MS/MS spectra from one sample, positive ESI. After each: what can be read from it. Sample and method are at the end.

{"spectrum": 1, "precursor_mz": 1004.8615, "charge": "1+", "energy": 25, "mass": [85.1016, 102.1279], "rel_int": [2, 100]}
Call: Best ion formula, uncertain: C65H114NO6+. Class: Glycerolipids. Estimated probability 0.80. Retention 943 s.

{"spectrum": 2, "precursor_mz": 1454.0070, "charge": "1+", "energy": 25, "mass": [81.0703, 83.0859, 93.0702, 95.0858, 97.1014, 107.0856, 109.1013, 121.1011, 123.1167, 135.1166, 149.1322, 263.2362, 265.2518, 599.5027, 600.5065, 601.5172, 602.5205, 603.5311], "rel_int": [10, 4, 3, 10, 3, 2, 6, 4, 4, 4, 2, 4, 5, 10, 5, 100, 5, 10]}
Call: Ion formula C81H147O17P2+; adduct and structure open. Some main peaks are unassigned, so the spectrum may be mixed. Retention 950 s.

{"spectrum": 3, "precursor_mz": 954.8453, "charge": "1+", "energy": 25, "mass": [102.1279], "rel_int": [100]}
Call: Best ion formula, uncertain: C61H112NO6+. Estimated probability 0.77. Retention 949 s.

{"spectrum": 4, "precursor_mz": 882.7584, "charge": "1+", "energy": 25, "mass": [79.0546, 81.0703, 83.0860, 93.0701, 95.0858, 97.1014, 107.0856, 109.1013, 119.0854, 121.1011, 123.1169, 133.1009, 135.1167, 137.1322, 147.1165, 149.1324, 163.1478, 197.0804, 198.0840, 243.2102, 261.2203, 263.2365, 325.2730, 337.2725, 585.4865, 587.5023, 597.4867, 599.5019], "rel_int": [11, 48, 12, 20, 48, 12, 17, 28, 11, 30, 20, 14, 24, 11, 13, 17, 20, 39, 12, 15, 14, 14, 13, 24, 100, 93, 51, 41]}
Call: Best ion formula, uncertain: C56H100NO6+. Retention 947 s.
Peak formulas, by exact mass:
m/z 599.5019 C39H67O4+
m/z 597.4867 C39H65O4+
m/z 587.5023 C38H67O4+
m/z 585.4865 C38H65O4+
m/z 325.2730 C20H37O3+
m/z 263.2365 C18H31O+
m/z 243.2102 C18H27+
m/z 197.0804 C10H13O4+
m/z 163.1478 C12H19+
m/z 149.1324 C11H17+
m/z 147.1165 C11H15+
m/z 137.1322 C10H17+
m/z 135.1167 C10H15+
m/z 133.1009 C10H13+
m/z 123.1169 C9H15+
m/z 121.1011 C9H13+
m/z 119.0854 C9H11+
m/z 109.1013 C8H13+
m/z 107.0856 C8H11+
m/z 97.1014 C7H13+
m/z 95.0858 C7H11+
m/z 93.0701 C7H9+
m/z 83.0860 C6H11+
m/z 81.0703 C6H9+
m/z 79.0546 C6H7+

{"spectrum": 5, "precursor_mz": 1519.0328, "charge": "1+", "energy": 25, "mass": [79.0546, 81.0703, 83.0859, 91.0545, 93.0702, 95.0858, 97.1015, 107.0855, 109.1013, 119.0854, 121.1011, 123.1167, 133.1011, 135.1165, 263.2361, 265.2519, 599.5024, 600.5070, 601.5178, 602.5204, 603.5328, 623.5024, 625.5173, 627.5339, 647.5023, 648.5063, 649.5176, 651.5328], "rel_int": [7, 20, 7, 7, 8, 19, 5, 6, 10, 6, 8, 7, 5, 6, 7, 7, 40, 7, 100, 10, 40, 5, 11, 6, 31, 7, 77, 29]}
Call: Best ion formula, uncertain: C85H148NO17P2+. The selected precursor is its M+2 isotope peak. Retention 940 s.

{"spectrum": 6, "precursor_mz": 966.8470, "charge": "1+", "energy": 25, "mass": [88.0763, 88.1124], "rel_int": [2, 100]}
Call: Best ion formula, uncertain: C62H112NO6+. Estimated probability 0.82. Retention 952 s.

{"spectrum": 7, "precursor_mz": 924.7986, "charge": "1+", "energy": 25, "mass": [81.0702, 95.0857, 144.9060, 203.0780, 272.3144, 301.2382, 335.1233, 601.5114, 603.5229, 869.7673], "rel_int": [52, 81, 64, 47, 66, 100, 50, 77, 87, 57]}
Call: Best ion formula, uncertain: C59H106NO6+. Class: Glycerolipids. Estimated probability 0.85. Retention 952 s.
Peak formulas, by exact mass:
m/z 869.7673 C59H99NO3+•
m/z 603.5229 C38H69NO4+•
m/z 301.2382 C17H33O4+
m/z 95.0857 C7H11+
m/z 81.0702 C6H9+

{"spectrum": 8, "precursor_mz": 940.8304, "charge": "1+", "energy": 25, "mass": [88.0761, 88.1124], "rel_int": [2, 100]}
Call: Best ion formula, uncertain: C60H110NO6+. Estimated probability 0.82. Retention 949 s.

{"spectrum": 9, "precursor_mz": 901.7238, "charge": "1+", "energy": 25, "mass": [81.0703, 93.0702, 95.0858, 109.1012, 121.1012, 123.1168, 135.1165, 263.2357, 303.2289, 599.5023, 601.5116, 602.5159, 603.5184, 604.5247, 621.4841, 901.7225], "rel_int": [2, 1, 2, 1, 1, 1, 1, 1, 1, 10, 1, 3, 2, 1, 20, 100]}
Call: Best ion formula, uncertain: C57H98NaO6+. Retention 952 s.
Peak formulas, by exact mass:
m/z 901.7225 precursor
m/z 621.4841 C39H66NaO4+
m/z 303.2289 C18H32NaO2+
m/z 263.2357 C16H32NaO+
m/z 123.1168 C9H15+
m/z 109.1012 C8H13+
m/z 95.0858 C7H11+
m/z 81.0703 C6H9+

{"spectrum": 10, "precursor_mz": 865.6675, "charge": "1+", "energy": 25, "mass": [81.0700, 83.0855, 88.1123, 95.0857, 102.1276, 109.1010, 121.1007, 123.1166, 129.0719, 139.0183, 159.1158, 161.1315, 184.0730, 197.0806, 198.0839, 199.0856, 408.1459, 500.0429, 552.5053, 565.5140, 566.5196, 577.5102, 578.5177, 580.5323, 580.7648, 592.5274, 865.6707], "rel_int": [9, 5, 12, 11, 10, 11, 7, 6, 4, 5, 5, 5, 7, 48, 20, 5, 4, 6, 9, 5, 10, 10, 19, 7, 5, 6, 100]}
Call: Best ion formula, uncertain: C53H94KO6+. Retention 951 s.
Peak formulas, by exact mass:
m/z 865.6707 precursor
m/z 578.5177 C39H71K+•
m/z 577.5102 C39H70K+
m/z 565.5140 C38H70K+
m/z 197.0806 C10H13O4+
m/z 184.0730 C9H12O4+•
m/z 123.1166 C9H15+
m/z 121.1007 C9H13+
m/z 109.1010 C8H13+
m/z 95.0857 C7H11+
m/z 83.0855 C6H11+
m/z 81.0700 C6H9+

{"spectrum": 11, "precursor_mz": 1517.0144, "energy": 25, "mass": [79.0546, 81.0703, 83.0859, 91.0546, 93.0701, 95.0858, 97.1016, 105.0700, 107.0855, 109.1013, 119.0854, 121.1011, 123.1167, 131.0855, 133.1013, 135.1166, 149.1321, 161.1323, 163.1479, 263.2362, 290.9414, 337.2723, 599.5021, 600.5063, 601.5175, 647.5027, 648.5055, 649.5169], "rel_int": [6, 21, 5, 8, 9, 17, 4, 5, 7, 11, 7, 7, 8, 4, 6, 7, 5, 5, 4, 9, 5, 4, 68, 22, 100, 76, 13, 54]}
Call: Best ion formula, uncertain: C85H148NO17P2+. Some main peaks are unassigned, so the spectrum may be mixed. Retention 940 s.

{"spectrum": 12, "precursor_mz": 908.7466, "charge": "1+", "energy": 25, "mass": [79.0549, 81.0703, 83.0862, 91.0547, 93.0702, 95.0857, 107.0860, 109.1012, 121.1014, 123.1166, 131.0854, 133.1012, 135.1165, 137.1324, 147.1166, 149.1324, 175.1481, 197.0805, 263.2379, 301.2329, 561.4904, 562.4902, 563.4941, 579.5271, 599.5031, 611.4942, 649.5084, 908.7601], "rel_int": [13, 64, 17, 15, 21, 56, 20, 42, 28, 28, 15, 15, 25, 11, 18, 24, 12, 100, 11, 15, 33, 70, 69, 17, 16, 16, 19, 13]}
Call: Fragments with one fitting formula: 149.1324 C11H17+, 147.1166 C11H15+, 137.1324 C10H17+, 135.1165 C10H15+, 133.1012 C10H13+, 131.0854 C10H11+, 123.1166 C9H15+, 121.1014 C9H13+, 109.1012 C8H13+, 107.0860 C8H11+, 95.0857 C7H11+, 93.0702 C7H9+, 91.0547 C7H7+, 83.0862 C6H11+, 81.0703 C6H9+, 79.0549 C6H7+. No formula scored well. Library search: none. Retention 941 s.

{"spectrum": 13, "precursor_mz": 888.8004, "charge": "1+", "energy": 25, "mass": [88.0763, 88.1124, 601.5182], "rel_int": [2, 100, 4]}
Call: Best ion formula, uncertain: C56H106NO6+. Class: Glycerolipids. Estimated probability 0.83. Retention 945 s.
Peak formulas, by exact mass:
m/z 601.5182 C39H69O4+

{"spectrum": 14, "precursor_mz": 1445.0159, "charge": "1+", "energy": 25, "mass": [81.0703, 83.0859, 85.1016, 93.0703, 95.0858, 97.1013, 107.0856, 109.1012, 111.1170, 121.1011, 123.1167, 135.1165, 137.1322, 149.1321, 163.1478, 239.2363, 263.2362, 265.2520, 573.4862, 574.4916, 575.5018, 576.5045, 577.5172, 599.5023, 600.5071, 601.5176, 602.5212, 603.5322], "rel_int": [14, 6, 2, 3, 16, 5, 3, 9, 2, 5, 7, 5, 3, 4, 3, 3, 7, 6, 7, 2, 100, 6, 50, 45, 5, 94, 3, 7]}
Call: Ion formula C79H148NO17P2+; adduct and structure open. Some main peaks are unassigned, so the spectrum may be mixed. Retention 949 s.

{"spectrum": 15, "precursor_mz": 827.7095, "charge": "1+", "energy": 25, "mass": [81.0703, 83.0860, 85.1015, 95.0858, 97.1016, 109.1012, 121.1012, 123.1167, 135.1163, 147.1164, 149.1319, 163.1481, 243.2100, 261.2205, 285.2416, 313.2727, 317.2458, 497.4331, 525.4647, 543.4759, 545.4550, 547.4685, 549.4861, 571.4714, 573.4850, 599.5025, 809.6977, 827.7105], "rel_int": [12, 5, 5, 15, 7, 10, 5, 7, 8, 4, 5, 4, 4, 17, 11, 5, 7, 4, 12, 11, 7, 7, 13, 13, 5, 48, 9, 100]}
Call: Likely formula C53H94O6 ([M+H]+, ion C53H95O6+). Estimated probability 0.85. Retention 951 s.
Peak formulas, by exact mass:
m/z 827.7105 precursor
m/z 599.5025 C39H67O4+
m/z 571.4714 C37H63O4+
m/z 545.4550 C35H61O4+
m/z 543.4759 C36H63O3+
m/z 243.2100 C18H27+
m/z 163.1481 C12H19+
m/z 149.1319 C11H17+
m/z 147.1164 C11H15+
m/z 135.1163 C10H15+
m/z 123.1167 C9H15+
m/z 121.1012 C9H13+
m/z 109.1012 C8H13+
m/z 97.1016 C7H13+
m/z 95.0858 C7H11+
m/z 85.1015 C6H13+
m/z 83.0860 C6H11+
m/z 81.0703 C6H9+

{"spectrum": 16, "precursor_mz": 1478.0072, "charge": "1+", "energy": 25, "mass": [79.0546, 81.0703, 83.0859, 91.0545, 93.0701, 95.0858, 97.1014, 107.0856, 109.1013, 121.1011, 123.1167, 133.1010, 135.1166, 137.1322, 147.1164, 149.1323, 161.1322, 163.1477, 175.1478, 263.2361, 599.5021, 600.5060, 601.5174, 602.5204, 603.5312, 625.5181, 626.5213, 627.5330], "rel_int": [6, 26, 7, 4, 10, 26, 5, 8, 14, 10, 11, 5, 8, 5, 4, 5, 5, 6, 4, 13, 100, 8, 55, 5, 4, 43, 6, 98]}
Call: Best ion formula, uncertain: C83H147O17P2+. Some main peaks are unassigned, so the spectrum may be mixed. Retention 944 s.

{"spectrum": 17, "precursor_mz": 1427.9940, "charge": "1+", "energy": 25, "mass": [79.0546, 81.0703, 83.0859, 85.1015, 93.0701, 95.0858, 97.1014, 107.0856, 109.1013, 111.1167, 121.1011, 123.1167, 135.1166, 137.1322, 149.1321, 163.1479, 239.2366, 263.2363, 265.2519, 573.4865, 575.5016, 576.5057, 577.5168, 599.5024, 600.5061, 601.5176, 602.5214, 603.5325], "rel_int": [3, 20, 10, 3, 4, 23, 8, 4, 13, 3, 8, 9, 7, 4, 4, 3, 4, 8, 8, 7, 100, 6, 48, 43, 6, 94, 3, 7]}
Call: Ion formula C79H145O17P2+; adduct and structure open. Some main peaks are unassigned, so the spectrum may be mixed. Retention 948 s.

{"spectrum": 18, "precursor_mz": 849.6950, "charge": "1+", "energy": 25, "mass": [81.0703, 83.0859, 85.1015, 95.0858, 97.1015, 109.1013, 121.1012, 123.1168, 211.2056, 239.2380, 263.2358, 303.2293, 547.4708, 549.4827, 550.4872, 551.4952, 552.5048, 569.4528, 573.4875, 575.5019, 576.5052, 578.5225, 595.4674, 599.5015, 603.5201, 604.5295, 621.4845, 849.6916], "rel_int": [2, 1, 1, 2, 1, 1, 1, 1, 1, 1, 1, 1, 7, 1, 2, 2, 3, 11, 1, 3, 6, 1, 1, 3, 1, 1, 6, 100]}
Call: Best ion formula, uncertain: C53H94NaO6+. Retention 950 s.
Peak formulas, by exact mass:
m/z 849.6916 precursor
m/z 621.4845 C39H66NaO4+
m/z 599.5015 C37H68NaO4+
m/z 569.4528 C35H62NaO4+
m/z 303.2293 C18H32NaO2+
m/z 263.2358 C16H32NaO+
m/z 239.2380 C16H31O+
m/z 211.2056 C14H27O+
m/z 123.1168 C9H15+
m/z 121.1012 C9H13+
m/z 109.1013 C8H13+
m/z 97.1015 C7H13+
m/z 95.0858 C7H11+
m/z 85.1015 C6H13+
m/z 83.0859 C6H11+
m/z 81.0703 C6H9+

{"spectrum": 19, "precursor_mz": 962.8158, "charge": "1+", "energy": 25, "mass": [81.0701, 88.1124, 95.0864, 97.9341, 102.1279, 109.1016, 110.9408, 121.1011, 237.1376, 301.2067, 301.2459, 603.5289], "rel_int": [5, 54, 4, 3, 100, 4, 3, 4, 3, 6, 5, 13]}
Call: Best ion formula, uncertain: C62H108NO6+. Estimated probability 0.64. Retention 944 s.
Peak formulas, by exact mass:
m/z 121.1011 C9H13+
m/z 81.0701 C6H9+

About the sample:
Organism or sample type: Mus musculus
Mass spectrometer: Thermo Q Exactive Plus Orbitrap
Run details: time: 3 h NAC; treatment: 24 h fasting then N-acetylcysteine; material: liver; genotype: wild type; method: positive mode, reversed phase C18; chromatography: Reversed phase; ACQUITY UPLC CSH C18 (100 x 2.1mm,1.7um)
Title: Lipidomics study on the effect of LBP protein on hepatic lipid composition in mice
